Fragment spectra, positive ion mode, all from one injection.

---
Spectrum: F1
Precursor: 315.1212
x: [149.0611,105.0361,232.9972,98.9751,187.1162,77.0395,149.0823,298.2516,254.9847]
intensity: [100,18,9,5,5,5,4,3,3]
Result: [M+H]+ of C18H18O5; best candidate, uncertain: Diethylene glycol dibenzoate, O=C(OCCOCCOC(=O)c1ccccc1)c1ccccc1. A better scan would help confirm this. It comes off at 40 s.
Peaks: 77.0395: C6H5+; 149.0611: C9H9O2+; 149.0823: C6H13O4+
Ranked candidates for C18H18O5 [M+H]+: 0.53 Diethylene glycol dibenzoate, O=C(OCCOCCOC(=O)c1ccccc1)c1ccccc1; 0.47 not listed

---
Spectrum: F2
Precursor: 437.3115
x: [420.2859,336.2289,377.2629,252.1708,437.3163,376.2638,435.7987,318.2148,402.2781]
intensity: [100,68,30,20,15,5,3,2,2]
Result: Best ion formula, uncertain: C23H41N4O4+. It comes off at 41 s.
Peaks: 252.1708: C13H22N3O2+; 336.2289: C18H30N3O3+; 420.2859: C23H38N3O4+ loss of NH3; 437.3163: precursor

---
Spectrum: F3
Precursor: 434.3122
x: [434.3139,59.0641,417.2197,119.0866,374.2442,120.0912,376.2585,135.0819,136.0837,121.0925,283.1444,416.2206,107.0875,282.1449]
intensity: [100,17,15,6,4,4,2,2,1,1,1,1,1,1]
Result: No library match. Formula: undetermined. Fragments with one fitting formula: 135.0819 C9H11O+, 119.0866 C9H11+. It comes off at 43 s.

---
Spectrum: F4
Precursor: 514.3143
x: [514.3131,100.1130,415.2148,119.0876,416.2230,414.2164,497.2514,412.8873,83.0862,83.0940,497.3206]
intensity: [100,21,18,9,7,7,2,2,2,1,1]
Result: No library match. Formula: undetermined. Fragments with one fitting formula: 100.1130 C6H14N+, 83.0862 C6H11+. It comes off at 44 s.

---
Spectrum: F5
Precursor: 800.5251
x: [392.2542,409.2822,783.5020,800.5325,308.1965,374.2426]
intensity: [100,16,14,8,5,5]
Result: Likely formula C21H33N3O4 ([2M+NH4]+, ion C42H70N7O8+). Class: Benzene and substituted derivatives. This ion alone may not settle the call. It comes off at 50 s.
Peaks: 308.1965: C16H26N3O3+; 783.5020: C42H67N6O8+ loss of NH3; 800.5325: precursor

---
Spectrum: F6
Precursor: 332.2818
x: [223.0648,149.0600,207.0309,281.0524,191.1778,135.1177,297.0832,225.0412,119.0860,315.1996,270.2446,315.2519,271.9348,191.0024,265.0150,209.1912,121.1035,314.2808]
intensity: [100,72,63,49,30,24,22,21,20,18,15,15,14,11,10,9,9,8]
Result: Reads as siloxane background ion. It comes off at 53 s.

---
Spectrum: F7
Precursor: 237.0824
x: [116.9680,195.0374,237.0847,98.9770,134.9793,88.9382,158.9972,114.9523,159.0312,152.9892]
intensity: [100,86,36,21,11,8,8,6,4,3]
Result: Probably not a sample metabolite as such: calcium adduct ion, CaC8H21O3S+. It comes off at 55 s.

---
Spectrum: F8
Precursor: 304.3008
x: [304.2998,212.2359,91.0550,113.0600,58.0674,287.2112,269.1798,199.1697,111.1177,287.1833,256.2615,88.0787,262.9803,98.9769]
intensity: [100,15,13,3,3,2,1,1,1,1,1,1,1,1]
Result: Best ion formula, uncertain: C21H38N+. A better scan would help confirm this. It comes off at 56 s.

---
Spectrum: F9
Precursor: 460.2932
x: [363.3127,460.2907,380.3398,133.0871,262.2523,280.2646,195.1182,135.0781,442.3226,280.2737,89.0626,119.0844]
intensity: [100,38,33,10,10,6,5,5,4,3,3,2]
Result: Tentatively CCCCCCCCCCCCOCCOCCOCCOCCOS(=O)(=O)O or a related isomer (C20H42O8S, [M+NH4]+). It comes off at 57 s.
Peaks: 133.0871: C6H13O3+; 195.1182: C15H15+; 262.2523: C18H32N+; 280.2646: C18H34NO+; 363.3127: C20H43O5+ loss of H3NO3S; 460.2907: precursor
Ranked candidates for C20H42O8S [M+NH4]+: 0.68 CCCCCCCCCCCCOCCOCCOCCOCCOS(=O)(=O)O; 0.32 not listed

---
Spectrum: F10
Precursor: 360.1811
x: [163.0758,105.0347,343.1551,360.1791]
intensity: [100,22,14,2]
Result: Tentatively Di(propylene glycol) dibenzoate, CC(COCC(C)OC(=O)c1ccccc1)OC(=O)c1ccccc1 or a related isomer (C20H22O5, [M+NH4]+). It comes off at 59 s.
Peaks: 105.0347: C7H5O+; 163.0758: C10H11O2+; 343.1551: C20H23O5+ loss of NH3; 360.1791: precursor
Ranked candidates for C20H22O5 [M+NH4]+: 0.40 Di(propylene glycol) dibenzoate, CC(COCC(C)OC(=O)c1ccccc1)OC(=O)c1ccccc1; 0.08 3-(3-benzoyloxypropoxy)propyl benzoate, O=C(OCCCOCCCOC(=O)c1ccccc1)c1ccccc1; 0.04 2-(2-benzoyloxypropoxy)propyl benzoate, CC(COC(=O)c1ccccc1)OCC(C)OC(=O)c1ccccc1; 0.03 2-(1-benzoyloxypropan-2-yloxy)propyl benzoate, CC(COC(=O)c1ccccc1)OC(C)COC(=O)c1ccccc1; 0.45 not listed

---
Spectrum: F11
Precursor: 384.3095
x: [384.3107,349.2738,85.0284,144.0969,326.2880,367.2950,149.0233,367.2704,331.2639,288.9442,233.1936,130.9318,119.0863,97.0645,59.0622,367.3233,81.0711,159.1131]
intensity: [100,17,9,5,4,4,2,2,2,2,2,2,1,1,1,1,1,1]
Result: Best ion formula, uncertain: C22H42NO4+. It comes off at 59 s.
Peaks: 81.0711: C6H9+; 85.0284: C4H5O2+; 97.0645: C6H9O+; 119.0863: C9H11+; 331.2639: C22H35O2+ loss of 2 H2O + NH3; 349.2738: C22H37O3+ loss of H2O + NH3; 384.3107: precursor
Ranked candidates for C22H38O4 [M+NH4]+: 0.13 CC(O)C1(O)CCC2C3CCC4(C)CC(O)CCC4(C)C3C(O)CC21C; 0.06 4-hydroxy-6-(11-hydroxyheptadecyl)-pyran-2-one, CCCCCCC(O)CCCCCCCCCCc1cc(O)cc(=O)o1; 0.81 not listed

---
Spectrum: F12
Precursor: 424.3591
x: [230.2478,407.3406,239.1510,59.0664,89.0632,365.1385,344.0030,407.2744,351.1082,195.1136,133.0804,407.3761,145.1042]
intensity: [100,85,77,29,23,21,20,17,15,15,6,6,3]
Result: Best ion formula, uncertain: C22H50NO6+. A better scan would help confirm this. It comes off at 62 s.
Peaks: 230.2478: C14H32NO+; 239.1510: C10H23O6+; 407.3406: C22H47O6+ loss of NH3

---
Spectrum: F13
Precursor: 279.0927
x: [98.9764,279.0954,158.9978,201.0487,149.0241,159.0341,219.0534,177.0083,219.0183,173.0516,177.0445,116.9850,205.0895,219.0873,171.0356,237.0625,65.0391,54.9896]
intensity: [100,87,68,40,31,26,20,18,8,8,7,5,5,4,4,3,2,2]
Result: Ion formula C18H16OP+; adduct and structure open. Some main peaks are unassigned, so the spectrum may be mixed. It comes off at 63 s.

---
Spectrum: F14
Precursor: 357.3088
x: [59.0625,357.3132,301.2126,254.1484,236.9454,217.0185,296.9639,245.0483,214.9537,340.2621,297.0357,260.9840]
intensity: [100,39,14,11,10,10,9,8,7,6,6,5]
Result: Best ion formula, uncertain: C20H41N2O3+. A better scan would help confirm this. It comes off at 64 s.

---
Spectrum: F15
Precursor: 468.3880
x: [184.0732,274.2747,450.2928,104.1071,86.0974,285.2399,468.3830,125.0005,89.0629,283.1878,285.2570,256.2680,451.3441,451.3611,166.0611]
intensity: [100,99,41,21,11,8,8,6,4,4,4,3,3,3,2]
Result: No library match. Formula: undetermined. Fragments with one fitting formula: 104.1071 C5H14NO+, 86.0974 C5H12N+. It comes off at 66 s.

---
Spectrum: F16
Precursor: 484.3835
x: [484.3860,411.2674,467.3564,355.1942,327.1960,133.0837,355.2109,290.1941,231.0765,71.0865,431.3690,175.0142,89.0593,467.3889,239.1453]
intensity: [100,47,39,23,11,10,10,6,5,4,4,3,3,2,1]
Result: Best ion formula, uncertain: C24H54NO8+. A better scan would help confirm this. It comes off at 67 s.

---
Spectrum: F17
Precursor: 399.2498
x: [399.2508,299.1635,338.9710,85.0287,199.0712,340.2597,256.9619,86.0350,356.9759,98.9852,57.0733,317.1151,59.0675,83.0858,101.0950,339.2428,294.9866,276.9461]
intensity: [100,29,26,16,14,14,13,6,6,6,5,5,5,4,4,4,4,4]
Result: [M+H]+ of C18H39O7P; best candidate, uncertain: Tri(butoxyethyl)phosphate, CCCCOCCOP(=O)(OCCOCCCC)OCCOCCCC. It comes off at 71 s.

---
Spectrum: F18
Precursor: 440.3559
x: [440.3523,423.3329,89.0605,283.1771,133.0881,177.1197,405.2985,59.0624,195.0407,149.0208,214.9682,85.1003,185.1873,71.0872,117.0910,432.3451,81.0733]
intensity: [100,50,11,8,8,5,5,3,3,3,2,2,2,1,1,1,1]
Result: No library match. Formula: undetermined. Mass differences fit NH3 to 423.3329. Fragments with one fitting formula: 89.0605 C4H9O2+. It comes off at 72 s.

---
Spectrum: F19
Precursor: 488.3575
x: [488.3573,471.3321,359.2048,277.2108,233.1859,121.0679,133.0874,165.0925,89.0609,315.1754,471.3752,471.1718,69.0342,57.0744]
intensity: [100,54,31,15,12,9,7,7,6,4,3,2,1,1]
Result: Likely CC(C)(C)CC(C)(C)c1ccc(OCCOCCOCCOCCOCCOCCO)cc1 (C26H46O7, [M+NH4]+). It comes off at 72 s.
Peaks: 165.0925: C10H13O2+; 359.2048: C18H31O7+; 471.3321: C26H47O7+ loss of NH3; 488.3573: precursor
Ranked candidates for C26H46O7 [M+NH4]+: 0.77 CC(C)(C)CC(C)(C)c1ccc(OCCOCCOCCOCCOCCOCCO)cc1; 0.23 not listed

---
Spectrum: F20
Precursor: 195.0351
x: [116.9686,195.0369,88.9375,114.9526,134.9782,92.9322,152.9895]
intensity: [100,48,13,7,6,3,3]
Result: Reads as inorganic or metal-containing ion. It comes off at 74 s.

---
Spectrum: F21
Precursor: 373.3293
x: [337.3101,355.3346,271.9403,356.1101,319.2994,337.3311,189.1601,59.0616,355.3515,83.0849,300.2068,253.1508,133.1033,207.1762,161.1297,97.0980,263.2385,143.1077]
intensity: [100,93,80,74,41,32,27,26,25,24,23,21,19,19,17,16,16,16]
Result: Best ion formula, uncertain: C22H45O4+. It comes off at 74 s.

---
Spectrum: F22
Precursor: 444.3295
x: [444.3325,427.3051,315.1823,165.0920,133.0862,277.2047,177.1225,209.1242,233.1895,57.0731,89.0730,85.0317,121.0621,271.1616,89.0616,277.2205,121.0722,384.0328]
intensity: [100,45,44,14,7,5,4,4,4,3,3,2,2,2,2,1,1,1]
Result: Likely CC(C)(C)CC(C)(C)c1ccc(OCCOCCOCCOCCOCCO)cc1 (C24H42O6, [M+NH4]+). It comes off at 74 s.
Peaks: 165.0920: C10H13O2+; 233.1895: C16H25O+; 315.1823: C16H27O6+; 427.3051: C24H43O6+ loss of NH3; 444.3325: precursor
Ranked candidates for C24H42O6 [M+NH4]+: 0.75 CC(C)(C)CC(C)(C)c1ccc(OCCOCCOCCOCCOCCO)cc1; 0.25 not listed

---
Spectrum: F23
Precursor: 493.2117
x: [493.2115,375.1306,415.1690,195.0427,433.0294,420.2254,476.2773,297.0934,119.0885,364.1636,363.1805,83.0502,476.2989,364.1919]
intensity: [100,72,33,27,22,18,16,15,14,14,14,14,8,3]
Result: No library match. Formula: undetermined. Mass differences fit C6H6 to 415.1690. Fragments with one fitting formula: 83.0502 C5H7O+. It comes off at 75 s.

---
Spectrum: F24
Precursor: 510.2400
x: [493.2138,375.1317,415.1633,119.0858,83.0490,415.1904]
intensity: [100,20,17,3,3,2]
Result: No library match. Candidate ion formulas, none certain: C28H36N3O4S+, score 0.41. It comes off at 75 s.

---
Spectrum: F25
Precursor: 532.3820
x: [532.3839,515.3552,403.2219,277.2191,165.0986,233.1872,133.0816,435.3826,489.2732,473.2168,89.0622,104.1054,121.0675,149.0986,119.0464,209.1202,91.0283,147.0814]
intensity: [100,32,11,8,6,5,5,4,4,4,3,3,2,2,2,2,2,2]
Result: Ion formula C28H54NO8+; adduct and structure open. A better scan would help confirm this. It comes off at 75 s.

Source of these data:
Sample origin: Mus musculus
Run details: material: Sciatic Nerve; genotype: db/m control; method: positive ion mode; health: control
Dataset: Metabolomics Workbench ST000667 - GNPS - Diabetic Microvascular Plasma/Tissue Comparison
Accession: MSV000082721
